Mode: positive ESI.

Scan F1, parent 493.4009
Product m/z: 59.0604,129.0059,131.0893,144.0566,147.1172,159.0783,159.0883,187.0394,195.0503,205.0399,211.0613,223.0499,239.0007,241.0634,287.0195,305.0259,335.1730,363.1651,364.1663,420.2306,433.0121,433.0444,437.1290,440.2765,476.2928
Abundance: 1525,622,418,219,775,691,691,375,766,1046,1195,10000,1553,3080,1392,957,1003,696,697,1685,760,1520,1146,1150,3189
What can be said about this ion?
Low-mass fragments fit 147.1172 C11H15+, 59.0604 C2H7N2+. Eluted at 4.6 min.

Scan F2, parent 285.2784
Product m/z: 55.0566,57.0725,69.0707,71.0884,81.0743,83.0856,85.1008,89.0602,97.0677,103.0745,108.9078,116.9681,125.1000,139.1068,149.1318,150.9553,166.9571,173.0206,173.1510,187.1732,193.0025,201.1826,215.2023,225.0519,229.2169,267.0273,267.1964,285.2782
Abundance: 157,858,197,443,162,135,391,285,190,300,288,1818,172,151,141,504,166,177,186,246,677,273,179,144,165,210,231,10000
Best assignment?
Composition C18H37O2+; not identified further. Eluted at 3.9 min.

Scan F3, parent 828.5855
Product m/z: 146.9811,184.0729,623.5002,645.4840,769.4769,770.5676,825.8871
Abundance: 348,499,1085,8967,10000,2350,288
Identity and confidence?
Tentative composition C47H84NNaO7P+. This ion alone may not settle the call. Eluted at 6.2 min.

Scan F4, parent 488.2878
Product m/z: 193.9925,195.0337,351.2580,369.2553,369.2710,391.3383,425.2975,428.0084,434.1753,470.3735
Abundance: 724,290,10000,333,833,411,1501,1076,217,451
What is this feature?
Formula candidates: C21H48NO7P2+ (score 0.11, explains 73%). Eluted at 4.7 min.

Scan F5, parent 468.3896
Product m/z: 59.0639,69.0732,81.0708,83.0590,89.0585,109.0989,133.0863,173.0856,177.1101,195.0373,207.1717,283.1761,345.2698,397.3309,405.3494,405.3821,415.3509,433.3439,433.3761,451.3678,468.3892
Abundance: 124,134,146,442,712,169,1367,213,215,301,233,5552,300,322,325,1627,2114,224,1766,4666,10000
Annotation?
Tentative composition C24H54NO7+. This spectrum alone may not be enough to confirm it. Eluted at 3.1 min.

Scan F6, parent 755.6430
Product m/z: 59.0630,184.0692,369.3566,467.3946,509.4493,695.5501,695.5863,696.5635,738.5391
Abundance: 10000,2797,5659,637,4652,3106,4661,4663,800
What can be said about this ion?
Tentative composition C44H88N2O5P+. Eluted at 10.6 min.

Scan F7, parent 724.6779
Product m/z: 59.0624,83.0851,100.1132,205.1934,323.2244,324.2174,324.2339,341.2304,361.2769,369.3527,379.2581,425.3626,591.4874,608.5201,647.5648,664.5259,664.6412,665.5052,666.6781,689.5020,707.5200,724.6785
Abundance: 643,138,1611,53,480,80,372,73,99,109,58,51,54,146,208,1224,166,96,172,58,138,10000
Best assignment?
Low-mass fragments fit 100.1132 C6H14N+, 83.0851 C6H11+. Eluted at 9.3 min.

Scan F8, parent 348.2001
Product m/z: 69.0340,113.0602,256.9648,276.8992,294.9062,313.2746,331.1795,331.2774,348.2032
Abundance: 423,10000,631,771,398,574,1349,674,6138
annotation: C4H5O+ (*C(=O)C(=C)C),C6H9O2+ (*CCOC(=O)C(=C)C),-,-,-,-,-,-,C16H30NO7+ (precursor)
Annotation?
[M+NH4]+ of C16H26O7, probably Tetraethylene glycol dimethacrylate, C=C(C)C(=O)OCCOCCOCCOCCOC(=O)C(=C)C. Eluted at 18.7 min.
Chance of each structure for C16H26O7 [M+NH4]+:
  Tetraethylene glycol dimethacrylate, C=C(C)C(=O)OCCOCCOCCOCCOC(=O)C(=C)C 72%
  none of these 28%

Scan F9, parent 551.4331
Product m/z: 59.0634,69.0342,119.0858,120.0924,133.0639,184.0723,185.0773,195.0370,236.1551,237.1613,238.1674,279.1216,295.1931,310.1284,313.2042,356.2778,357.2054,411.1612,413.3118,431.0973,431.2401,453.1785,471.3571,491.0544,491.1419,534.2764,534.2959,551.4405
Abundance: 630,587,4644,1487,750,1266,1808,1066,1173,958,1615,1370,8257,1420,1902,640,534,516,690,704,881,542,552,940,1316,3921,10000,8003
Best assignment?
Low-mass fragments fit 119.0858 C9H11+, 69.0342 C4H5O+. Eluted at 2.4 min.

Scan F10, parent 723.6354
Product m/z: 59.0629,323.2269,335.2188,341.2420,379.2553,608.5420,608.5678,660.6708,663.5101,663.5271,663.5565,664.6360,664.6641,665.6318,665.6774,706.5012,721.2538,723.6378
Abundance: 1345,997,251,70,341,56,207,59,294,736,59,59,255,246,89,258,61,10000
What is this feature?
Tentative composition C47H83N2O3+. This ion alone may not settle the call. Eluted at 9.3 min.

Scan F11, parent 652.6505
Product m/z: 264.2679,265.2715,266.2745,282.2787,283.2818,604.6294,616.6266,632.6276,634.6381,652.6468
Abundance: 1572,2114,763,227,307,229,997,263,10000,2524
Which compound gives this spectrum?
Composition C42H84NO3+; not identified further. What was isolated is the M+2 isotope of that ion. Eluted at 9.0 min.

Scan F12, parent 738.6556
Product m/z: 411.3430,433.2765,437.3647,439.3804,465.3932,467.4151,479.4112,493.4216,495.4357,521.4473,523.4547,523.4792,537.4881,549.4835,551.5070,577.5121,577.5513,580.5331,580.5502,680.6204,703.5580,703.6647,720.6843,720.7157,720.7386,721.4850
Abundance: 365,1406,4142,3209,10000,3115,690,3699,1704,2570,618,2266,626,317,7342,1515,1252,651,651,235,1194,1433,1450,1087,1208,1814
annotation: -,-,C27H49O4+,C27H51O4+,C29H53O4+,-,C30H55O4+,-,-,C32H59NO4+•,-,-,C34H65O4+,-,C35H67O4+ (loss of C10H21NO2),-,-,C36H70NO4+ (loss of C9H18O2),-,-,-,-,-,-,-,-
What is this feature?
Tentative composition C45H88NO6+. Eluted at 9.7 min.

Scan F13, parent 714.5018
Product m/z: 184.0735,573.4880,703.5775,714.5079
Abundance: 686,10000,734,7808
annotation: C5H15NO4P+,C37H65O4+ (loss of C2H8NO4P),-,C39H73NO8P+ (precursor)
Identity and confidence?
Tentative composition C39H73NO8P+. Eluted at 6.1 min.

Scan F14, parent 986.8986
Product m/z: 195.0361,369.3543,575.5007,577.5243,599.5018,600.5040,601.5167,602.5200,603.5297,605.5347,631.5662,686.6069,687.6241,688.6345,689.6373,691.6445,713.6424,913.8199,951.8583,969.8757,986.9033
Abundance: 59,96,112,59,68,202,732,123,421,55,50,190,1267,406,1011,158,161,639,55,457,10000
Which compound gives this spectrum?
Tentative composition C63H118NO6+. What was isolated is the M+2 isotope of that ion. Eluted at 11.3 min.

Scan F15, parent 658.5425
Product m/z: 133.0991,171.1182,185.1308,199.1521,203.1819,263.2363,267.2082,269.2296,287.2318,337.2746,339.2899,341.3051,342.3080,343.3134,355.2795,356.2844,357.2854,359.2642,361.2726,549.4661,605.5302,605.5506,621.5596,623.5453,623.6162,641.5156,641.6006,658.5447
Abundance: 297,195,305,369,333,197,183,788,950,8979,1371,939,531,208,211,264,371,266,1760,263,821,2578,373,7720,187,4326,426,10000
annotation: -,-,-,-,-,-,-,-,-,C21H37O3+,C21H39O3+,C21H41O3+,-,-,-,-,-,-,C23H37O3+,-,-,-,-,-,-,C41H69O5+ (loss of NH3),-,C41H72NO5+ (precursor)
Best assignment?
Tentative composition C41H72NO5+. Eluted at 7.3 min.

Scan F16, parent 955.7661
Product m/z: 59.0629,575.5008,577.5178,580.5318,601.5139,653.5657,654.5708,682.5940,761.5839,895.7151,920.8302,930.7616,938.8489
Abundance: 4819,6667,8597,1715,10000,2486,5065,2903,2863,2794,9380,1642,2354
annotation: -,-,-,-,C37H70NaO4+,-,-,C45H78O4+•,-,C58H96NaO5+ (loss of C3H8O),-,C59H103NaO6+•,-
Identity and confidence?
Tentative composition C61H104NaO6+. Eluted at 10.5 min.

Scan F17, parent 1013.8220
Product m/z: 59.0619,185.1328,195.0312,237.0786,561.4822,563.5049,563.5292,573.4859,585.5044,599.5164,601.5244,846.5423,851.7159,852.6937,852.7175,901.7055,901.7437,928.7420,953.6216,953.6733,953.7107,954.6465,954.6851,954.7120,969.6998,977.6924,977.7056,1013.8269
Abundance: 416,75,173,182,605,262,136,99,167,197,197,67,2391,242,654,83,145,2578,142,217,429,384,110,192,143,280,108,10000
annotation: -,-,-,-,-,C36H67O4+,C39H67N2+,-,C42H65O+,-,-,-,C55H95O6+ (loss of C10H14N2),-,-,-,-,C60H98NO6+ (loss of C5H11N),-,-,-,-,-,-,-,-,-,C65H109N2O6+ (precursor)
What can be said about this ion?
Tentative composition C65H109N2O6+. This ion alone may not settle the call. Eluted at 10.2 min.

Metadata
Organism: Homo sapiens
Study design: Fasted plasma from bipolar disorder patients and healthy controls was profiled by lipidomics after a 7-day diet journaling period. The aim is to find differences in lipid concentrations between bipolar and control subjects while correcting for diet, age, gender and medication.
Material: fasted plasma
Clinical group: healthy control
Method: positive mode QTOF
Dataset: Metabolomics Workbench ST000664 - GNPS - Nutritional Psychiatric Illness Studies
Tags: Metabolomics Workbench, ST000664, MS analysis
